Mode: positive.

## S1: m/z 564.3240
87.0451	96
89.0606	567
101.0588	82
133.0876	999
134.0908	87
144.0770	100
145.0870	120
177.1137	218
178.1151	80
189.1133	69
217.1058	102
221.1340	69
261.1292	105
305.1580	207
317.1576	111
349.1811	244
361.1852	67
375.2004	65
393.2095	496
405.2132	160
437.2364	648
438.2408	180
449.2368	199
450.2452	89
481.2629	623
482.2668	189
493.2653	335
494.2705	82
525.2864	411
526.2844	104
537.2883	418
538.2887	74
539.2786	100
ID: Tentative composition C27H50NO9S+. The call may need more than this one scan. Observed at 3.9 min.

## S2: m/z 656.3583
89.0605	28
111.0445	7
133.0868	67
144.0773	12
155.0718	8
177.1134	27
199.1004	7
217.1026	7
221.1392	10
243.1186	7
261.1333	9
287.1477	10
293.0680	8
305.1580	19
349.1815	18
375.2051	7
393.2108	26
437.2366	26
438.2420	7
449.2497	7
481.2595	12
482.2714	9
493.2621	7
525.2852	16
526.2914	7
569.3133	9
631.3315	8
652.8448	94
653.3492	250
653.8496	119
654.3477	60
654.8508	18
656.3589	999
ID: Low-mass fragments fit 89.0605 C4H9O2+. Observed at 3.9 min.

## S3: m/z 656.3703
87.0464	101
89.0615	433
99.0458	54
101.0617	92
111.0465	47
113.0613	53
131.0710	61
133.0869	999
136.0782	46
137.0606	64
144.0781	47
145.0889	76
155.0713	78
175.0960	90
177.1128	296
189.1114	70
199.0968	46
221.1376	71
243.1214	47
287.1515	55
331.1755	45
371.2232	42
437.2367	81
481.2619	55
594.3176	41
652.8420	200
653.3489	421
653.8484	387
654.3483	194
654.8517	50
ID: Low-mass fragments fit 155.0713 C8H11O3+, 137.0606 C8H9O2+, 131.0710 C6H11O3+. Observed at 3.9 min.

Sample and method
Organism: Homo sapiens
Acquired on: impact
Material: feces
Clinical group: ulcerative colitis
Treatment: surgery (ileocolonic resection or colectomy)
Dataset: SEED Grants - IBD Fecal
Repository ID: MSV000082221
